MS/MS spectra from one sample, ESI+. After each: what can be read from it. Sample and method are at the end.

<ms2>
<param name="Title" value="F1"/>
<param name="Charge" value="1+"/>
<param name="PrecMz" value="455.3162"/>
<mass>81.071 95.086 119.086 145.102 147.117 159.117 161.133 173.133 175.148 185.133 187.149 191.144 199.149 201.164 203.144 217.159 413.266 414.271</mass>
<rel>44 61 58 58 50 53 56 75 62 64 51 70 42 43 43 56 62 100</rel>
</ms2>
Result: By mass alone: 173.133 C13H17+, 161.133 C12H17+, 159.117 C12H15+, 147.117 C11H15+, 145.102 C11H13+, 119.086 C9H11+, 95.086 C7H11+, 81.071 C6H9+. RT 15.4 min.

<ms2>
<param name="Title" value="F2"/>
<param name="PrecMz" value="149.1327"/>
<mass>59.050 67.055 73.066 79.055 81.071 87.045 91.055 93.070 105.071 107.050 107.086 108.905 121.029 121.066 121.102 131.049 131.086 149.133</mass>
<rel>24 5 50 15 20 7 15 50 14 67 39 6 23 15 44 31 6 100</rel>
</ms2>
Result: Ion formula C11H17+; adduct and structure open. RT 15.4 min.

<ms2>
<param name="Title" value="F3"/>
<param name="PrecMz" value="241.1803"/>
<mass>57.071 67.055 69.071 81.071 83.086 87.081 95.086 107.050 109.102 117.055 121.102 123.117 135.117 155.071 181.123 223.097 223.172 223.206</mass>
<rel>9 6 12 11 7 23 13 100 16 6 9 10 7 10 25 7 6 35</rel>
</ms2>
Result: C14H25O3+; most likely C14H24O3 as [M+H]+. No structure assigned. RT 15.5 min.
Peaks:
  181.123 = C11H17O2+ (C3H8O lost)
  155.071 = C8H11O3+ (C6H14 lost)
  135.117 = C10H15+ (C4H10O3 lost)
  123.117 = C9H15+ (C5H10O3 lost)
  121.102 = C9H13+ (C5H12O3 lost)
  117.055 = C5H9O3+ (C9H16 lost)
  109.102 = C8H13+ (C6H12O3 lost)
  107.050 = C7H7O+ (C7H18O2 lost)
  95.086 = C7H11+ (C7H14O3 lost)
  87.081 = C5H11O+ (C9H14O2 lost)
  83.086 = C6H11+ (C8H14O3 lost)
  81.071 = C6H9+ (C8H16O3 lost)
  69.071 = C5H9+ (C9H16O3 lost)
  67.055 = C5H7+ (C9H18O3 lost)
  57.071 = C4H9+ (C10H16O3 lost)

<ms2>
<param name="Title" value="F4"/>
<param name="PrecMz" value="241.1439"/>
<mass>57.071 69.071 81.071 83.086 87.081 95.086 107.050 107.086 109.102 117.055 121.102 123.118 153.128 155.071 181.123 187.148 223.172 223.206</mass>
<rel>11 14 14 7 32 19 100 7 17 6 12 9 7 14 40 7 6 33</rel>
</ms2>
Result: C13H21O4+; most likely C13H20O4 as [M+H]+. No structure assigned. RT 15.5 min.
Peaks:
  181.123 = C11H17O2+ (C2H4O2 lost)
  155.071 = C8H11O3+ (C5H10O lost)
  153.128 = C10H17O+ (C3H4O3 lost)
  123.118 = C9H15+ (C4H6O4 lost)
  121.102 = C9H13+ (C4H8O4 lost)
  117.055 = C5H9O3+ (C8H12O lost)
  109.102 = C8H13+ (C5H8O4 lost)
  107.086 = C8H11+ (C5H10O4 lost)
  107.050 = C7H7O+ (C6H14O3 lost)
  95.086 = C7H11+ (C6H10O4 lost)
  87.081 = C5H11O+ (C8H10O3 lost)
  83.086 = C6H11+ (C7H10O4 lost)
  81.071 = C6H9+ (C7H12O4 lost)
  69.071 = C5H9+ (C8H12O4 lost)
  57.071 = C4H9+ (C9H12O4 lost)

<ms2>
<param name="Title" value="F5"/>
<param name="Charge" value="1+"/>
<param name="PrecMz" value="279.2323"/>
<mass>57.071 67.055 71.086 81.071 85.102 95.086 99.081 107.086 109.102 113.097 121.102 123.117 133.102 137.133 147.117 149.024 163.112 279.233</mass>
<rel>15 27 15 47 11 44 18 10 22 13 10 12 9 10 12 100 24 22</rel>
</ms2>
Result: Ion formula C18H31O2+; adduct and structure open. Likely class: Fatty Acyls. RT 15.5 min.
Peaks:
  279.233 = C18H31O2+ precursor
  163.112 = C11H15O+ (C7H16O lost)
  147.117 = C11H15+ (C7H16O2 lost)
  137.133 = C10H17+ (C8H14O2 lost)
  133.102 = C10H13+ (C8H18O2 lost)
  123.117 = C9H15+ (C9H16O2 lost)
  121.102 = C9H13+ (C9H18O2 lost)
  113.097 = C7H13O+ (C11H18O lost)
  109.102 = C8H13+ (C10H18O2 lost)
  107.086 = C8H11+ (C10H20O2 lost)
  99.081 = C6H11O+ (C12H20O lost)
  95.086 = C7H11+ (C11H20O2 lost)
  85.102 = C6H13+ (C12H18O2 lost)
  81.071 = C6H9+ (C12H22O2 lost)
  71.086 = C5H11+
  67.055 = C5H7+
  57.071 = C4H9+

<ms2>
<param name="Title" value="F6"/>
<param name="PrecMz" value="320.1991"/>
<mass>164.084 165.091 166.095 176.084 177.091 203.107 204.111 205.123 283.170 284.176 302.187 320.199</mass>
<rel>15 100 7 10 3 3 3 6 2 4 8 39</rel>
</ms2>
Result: Formula candidates: C15H31NO4P+ 0.85. Top candidate: [M+H]+ of C15H30NO4P. RT 15.6 min.

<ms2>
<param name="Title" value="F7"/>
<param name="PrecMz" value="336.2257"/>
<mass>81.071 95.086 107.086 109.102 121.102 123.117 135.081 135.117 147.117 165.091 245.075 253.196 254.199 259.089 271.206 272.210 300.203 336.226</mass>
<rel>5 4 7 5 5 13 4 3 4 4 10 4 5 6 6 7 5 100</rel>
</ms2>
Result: C20H31O4+; most likely C20H30O4 as [M+H]+. No structure assigned. What was isolated is the M+1 isotope of that ion. RT 15.5 min.

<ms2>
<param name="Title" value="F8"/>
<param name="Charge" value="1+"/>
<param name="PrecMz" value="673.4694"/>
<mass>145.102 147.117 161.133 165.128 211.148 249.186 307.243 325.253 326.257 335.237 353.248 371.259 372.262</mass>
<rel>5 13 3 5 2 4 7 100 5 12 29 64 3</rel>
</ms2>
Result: Ion formula probably C40H65O8+. RT 15.6 min.
Peaks:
  371.259 = C24H35O3+
  353.248 = C24H33O2+
  335.237 = C24H31O+
  325.253 = C23H33O+
  307.243 = C23H31+
  165.128 = C11H17O+
  147.117 = C11H15+
  145.102 = C11H13+

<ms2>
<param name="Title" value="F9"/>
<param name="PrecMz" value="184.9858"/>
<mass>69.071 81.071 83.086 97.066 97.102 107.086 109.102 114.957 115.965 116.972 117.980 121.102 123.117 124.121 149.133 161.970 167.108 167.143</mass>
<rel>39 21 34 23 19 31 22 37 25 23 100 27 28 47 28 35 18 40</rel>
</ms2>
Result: Not annotated. RT 15.5 min.

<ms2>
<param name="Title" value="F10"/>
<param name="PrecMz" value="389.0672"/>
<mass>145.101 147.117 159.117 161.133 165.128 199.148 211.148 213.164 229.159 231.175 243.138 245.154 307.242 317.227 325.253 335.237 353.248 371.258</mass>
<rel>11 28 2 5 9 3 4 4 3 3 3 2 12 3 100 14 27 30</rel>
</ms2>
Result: By mass alone: 147.117 C11H15+, 145.101 C11H13+. RT 15.6 min.

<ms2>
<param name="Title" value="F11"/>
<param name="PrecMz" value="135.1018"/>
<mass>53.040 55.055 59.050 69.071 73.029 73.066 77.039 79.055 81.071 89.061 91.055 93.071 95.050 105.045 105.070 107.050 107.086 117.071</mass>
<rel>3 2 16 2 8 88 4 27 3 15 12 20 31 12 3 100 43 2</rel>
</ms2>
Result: Ion formula C6H15O3+; adduct and structure open. RT 15.4 min.

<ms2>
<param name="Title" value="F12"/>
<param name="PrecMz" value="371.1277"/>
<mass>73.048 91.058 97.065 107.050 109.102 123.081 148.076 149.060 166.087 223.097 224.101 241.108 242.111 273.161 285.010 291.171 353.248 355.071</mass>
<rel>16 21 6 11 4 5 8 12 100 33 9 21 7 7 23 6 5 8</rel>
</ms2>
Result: By mass alone: 107.050 C7H7O+, 97.065 C6H9O+. Formula candidates: C16H23N2O6S+ 0.16. RT 15.4 min.

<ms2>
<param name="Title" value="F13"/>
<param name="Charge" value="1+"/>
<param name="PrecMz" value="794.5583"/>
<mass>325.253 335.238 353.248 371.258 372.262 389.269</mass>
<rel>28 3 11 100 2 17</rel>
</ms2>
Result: [2M+NH4]+ of C24H36O4; best candidate, uncertain: 3,12-Diketocholanic acid, CC(CCC(=O)O)C1CCC2C3CCC4CC(=O)CCC4(C)C3CC(=O)C12C. Likely class: Steroids and steroid derivatives. Another ion of the same compound would help confirm this. RT 15.5 min.
Peaks:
  389.269 = C24H37O4+
  371.258 = C24H35O3+
  353.248 = C24H33O2+
  325.253 = C23H33O+

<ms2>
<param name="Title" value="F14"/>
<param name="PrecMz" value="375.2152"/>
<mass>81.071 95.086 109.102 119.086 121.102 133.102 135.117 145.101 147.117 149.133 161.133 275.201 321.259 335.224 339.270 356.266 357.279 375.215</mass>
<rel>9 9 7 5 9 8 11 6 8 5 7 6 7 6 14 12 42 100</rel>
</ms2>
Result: Ion formula C20H32NaO5+; adduct and structure open. Another ion of the same compound would help confirm this. RT 15.4 min.
Peaks:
  375.215 = C20H32NaO5+ precursor
  335.224 = C20H31O4+ (HNaO lost)
  275.201 = C18H27O2+ (C2H5NaO3 lost)
  161.133 = C12H17+
  149.133 = C11H17+
  147.117 = C11H15+
  145.101 = C11H13+
  135.117 = C10H15+
  133.102 = C10H13+
  121.102 = C9H13+
  119.086 = C9H11+
  109.102 = C8H13+
  95.086 = C7H11+
  81.071 = C6H9+

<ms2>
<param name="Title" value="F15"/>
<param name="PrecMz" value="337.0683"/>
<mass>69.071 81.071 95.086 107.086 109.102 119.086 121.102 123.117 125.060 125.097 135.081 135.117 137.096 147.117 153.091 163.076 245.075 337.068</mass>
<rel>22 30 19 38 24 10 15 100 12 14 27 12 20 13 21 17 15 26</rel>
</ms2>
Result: Formula candidates: C15H17N2O3S2+ 0.55. Top candidate: [M+H]+ of C15H16N2O3S2. Under C15H17N2O3S2+: assigned ions: 245.075 C13H13N2OS+, 163.076 C10H11O2+, 153.091 C9H13O2+, 147.117 C11H15+, 137.096 C9H13O+, 135.081 C9H11O+, 125.097 C8H13O+, 125.060 C7H9O2+, 121.102 C9H13+, 119.086 C9H11+, 109.102 C8H13+, 107.086 C8H11+, 95.086 C7H11+, 81.071 C6H9+, 69.071 C5H9+. RT 15.4 min.

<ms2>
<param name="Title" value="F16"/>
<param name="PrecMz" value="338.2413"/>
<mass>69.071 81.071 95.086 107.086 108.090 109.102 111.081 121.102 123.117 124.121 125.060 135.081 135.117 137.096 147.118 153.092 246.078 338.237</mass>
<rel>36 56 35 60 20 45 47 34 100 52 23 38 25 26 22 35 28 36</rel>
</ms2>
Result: By mass alone: 135.117 C10H15+, 125.060 C7H9O2+, 123.117 C9H15+, 121.102 C9H13+, 111.081 C7H11O+, 109.102 C8H13+, 107.086 C8H11+, 95.086 C7H11+, 81.071 C6H9+, 69.071 C5H9+. RT 15.5 min.

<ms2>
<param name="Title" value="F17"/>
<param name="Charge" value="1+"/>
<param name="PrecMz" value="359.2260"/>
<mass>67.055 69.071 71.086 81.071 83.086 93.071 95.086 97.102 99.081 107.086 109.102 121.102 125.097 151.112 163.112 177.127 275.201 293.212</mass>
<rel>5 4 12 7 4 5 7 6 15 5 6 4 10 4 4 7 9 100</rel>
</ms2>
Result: By mass alone: 109.102 C8H13+, 107.086 C8H11+, 99.081 C6H11O+, 97.102 C7H13+, 95.086 C7H11+, 81.071 C6H9+, 71.086 C5H11+, 67.055 C5H7+. Formula candidates: C19H35O4S+ 0.44. RT 15.6 min.

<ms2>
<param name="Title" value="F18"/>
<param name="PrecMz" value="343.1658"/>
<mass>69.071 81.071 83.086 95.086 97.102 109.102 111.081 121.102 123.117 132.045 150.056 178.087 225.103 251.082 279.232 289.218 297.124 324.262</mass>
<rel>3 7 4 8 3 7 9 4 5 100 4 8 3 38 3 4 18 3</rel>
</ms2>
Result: Tentatively CCOC(=O)Nc1ccccc1Cc1ccccc1NC(=O)OCC or a related isomer (C19H22N2O4, [M+H]+). Likely class: Benzene and substituted derivatives. RT 15.5 min.
Structure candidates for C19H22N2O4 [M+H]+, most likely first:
  CCOC(=O)Nc1ccccc1Cc1ccccc1NC(=O)OCC 32%
  CCOC(=O)Nc1ccc(Cc2ccc(NC(=O)OCC)cc2)cc1 26%
  CCOC(=O)Nc1ccc(Cc2ccccc2NC(=O)OCC)cc1 6%
  none of these 36%
Peaks:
  297.124 = C17H17N2O3+ (C2H6O lost)
  178.087 = C10H12NO2+ (C9H11NO2 lost)
  150.056 = C8H8NO2+ (C11H15NO2 lost)
  132.045 = C8H6NO+
  123.117 = C9H15+
  121.102 = C9H13+
  111.081 = C7H11O+
  109.102 = C8H13+
  95.086 = C7H11+
  81.071 = C6H9+

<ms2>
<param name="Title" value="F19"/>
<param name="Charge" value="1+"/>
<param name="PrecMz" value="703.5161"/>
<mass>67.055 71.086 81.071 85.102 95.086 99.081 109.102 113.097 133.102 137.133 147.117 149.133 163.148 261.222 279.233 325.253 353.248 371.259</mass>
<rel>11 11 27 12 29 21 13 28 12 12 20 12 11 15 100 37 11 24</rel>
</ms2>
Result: Formula candidates: C42H71O8+ 0.82. Top candidate: [M+H]+ of C42H70O8. Under C42H71O8+: fragments: 371.259 C24H35O3+, 353.248 C24H33O2+, 325.253 C23H33O+, 279.233 C18H31O2+, 261.222 C18H29O+, 163.148 C12H19+, 149.133 C11H17+, 147.117 C11H15+, 137.133 C10H17+, 133.102 C10H13+, 113.097 C7H13O+, 109.102 C8H13+, 99.081 C6H11O+, 95.086 C7H11+, 85.102 C6H13+, 81.071 C6H9+, 71.086 C5H11+, 67.055 C5H7+. RT 15.5 min.

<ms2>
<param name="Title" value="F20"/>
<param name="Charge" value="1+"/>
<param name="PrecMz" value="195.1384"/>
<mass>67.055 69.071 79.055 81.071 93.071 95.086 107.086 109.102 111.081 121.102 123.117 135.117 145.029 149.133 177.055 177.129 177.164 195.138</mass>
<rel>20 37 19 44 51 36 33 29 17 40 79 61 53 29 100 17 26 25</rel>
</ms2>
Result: Ion formula C12H19O2+; adduct and structure open. RT 15.5 min.
Peaks:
  195.138 = C12H19O2+ precursor
  177.129 = C12H17O+ (H2O lost)
  149.133 = C11H17+ (CH2O2 lost)
  135.117 = C10H15+ (C2H4O2 lost)
  123.117 = C9H15+ (C3H4O2 lost)
  121.102 = C9H13+ (C3H6O2 lost)
  111.081 = C7H11O+ (C5H8O lost)
  109.102 = C8H13+ (C4H6O2 lost)
  107.086 = C8H11+ (C4H8O2 lost)
  95.086 = C7H11+ (C5H8O2 lost)
  93.071 = C7H9+ (C5H10O2 lost)
  81.071 = C6H9+ (C6H10O2 lost)
  79.055 = C6H7+ (C6H12O2 lost)
  69.071 = C5H9+ (C7H10O2 lost)
  67.055 = C5H7+ (C7H12O2 lost)

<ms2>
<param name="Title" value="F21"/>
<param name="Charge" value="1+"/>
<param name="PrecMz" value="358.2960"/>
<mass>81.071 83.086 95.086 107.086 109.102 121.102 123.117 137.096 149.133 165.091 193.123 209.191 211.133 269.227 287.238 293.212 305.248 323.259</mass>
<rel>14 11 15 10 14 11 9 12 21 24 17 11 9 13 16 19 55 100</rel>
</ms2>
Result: C20H40NO4+; most likely C20H36O4 as [M+NH4]+. No structure assigned. RT 15.4 min.
Peaks:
  323.259 = C20H35O3+ (H2O + NH3 lost)
  305.248 = C20H33O2+ (2 H2O + NH3 lost)
  287.238 = C20H31O+ (H9NO3 lost)
  269.227 = C20H29+ (H11NO4 lost)
  209.191 = C14H25O+ (C6H15NO3 lost)
  193.123 = C12H17O2+ (C8H23NO2 lost)
  165.091 = C10H13O2+ (C10H27NO2 lost)
  149.133 = C11H17+
  137.096 = C9H13O+
  123.117 = C9H15+
  121.102 = C9H13+
  109.102 = C8H13+
  107.086 = C8H11+
  95.086 = C7H11+
  83.086 = C6H11+
  81.071 = C6H9+

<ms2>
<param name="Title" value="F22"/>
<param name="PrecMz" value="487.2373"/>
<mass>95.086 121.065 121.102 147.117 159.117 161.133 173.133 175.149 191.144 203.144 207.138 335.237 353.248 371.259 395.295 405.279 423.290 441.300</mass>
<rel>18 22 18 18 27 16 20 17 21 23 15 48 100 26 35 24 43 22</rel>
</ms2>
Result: Ion formula probably C24H39O8S+. RT 15.4 min.
Peaks:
  207.138 = C13H19O2+
  203.144 = C14H19O+
  191.144 = C13H19O+
  175.149 = C13H19+
  173.133 = C13H17+
  161.133 = C12H17+
  159.117 = C12H15+
  147.117 = C11H15+
  121.102 = C9H13+
  121.065 = C8H9O+
  95.086 = C7H11+

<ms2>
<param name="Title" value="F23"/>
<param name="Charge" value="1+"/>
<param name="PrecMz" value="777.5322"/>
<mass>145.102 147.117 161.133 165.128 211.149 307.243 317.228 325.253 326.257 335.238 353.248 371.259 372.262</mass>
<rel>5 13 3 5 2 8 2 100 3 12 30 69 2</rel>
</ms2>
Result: Ion formula probably C48H73O8+. RT 15.5 min.
Peaks:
  371.259 = C24H35O3+
  353.248 = C24H33O2+
  335.238 = C24H31O+
  325.253 = C23H33O+
  307.243 = C23H31+
  165.128 = C11H17O+
  147.117 = C11H15+
  145.102 = C11H13+

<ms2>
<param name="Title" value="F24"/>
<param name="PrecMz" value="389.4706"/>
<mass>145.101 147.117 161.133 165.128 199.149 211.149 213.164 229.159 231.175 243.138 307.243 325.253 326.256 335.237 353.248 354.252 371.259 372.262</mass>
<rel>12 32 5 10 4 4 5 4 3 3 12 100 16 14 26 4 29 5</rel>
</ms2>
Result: By mass alone: 161.133 C12H17+, 147.117 C11H15+, 145.101 C11H13+. RT 15.6 min.

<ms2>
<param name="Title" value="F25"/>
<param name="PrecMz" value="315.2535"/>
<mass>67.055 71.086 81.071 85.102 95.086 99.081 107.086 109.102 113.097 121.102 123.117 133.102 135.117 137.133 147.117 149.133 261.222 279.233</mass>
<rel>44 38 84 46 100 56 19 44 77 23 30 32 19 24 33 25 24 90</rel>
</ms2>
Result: C18H35O4+; most likely C18H34O4 as [M+H]+. No structure assigned. Likely class: Fatty Acyls. RT 15.5 min.
Peaks:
  279.233 = C18H31O2+ (2 H2O lost)
  261.222 = C18H29O+ (3 H2O lost)
  149.133 = C11H17+ (C7H18O4 lost)
  147.117 = C11H15+ (C7H20O4 lost)
  137.133 = C10H17+ (C8H18O4 lost)
  135.117 = C10H15+ (C8H20O4 lost)
  133.102 = C10H13+ (C8H22O4 lost)
  123.117 = C9H15+ (C9H20O4 lost)
  121.102 = C9H13+ (C9H22O4 lost)
  113.097 = C7H13O+
  109.102 = C8H13+
  107.086 = C8H11+
  99.081 = C6H11O+
  95.086 = C7H11+
  85.102 = C6H13+
  81.071 = C6H9+
  71.086 = C5H11+
  67.055 = C5H7+

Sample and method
Organism: Mus musculus
Acquired on: Q-Exactive
Study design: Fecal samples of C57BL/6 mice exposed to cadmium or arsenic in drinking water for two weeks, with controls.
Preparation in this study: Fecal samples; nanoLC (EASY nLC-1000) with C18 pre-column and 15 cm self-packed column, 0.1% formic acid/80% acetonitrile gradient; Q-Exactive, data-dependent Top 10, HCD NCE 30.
Strain: C57BL/6
Method: nanoLC Q-Exactive positive DDA
Medium: drinking water
Time: 2 weeks exposure
Material: feces
Dataset: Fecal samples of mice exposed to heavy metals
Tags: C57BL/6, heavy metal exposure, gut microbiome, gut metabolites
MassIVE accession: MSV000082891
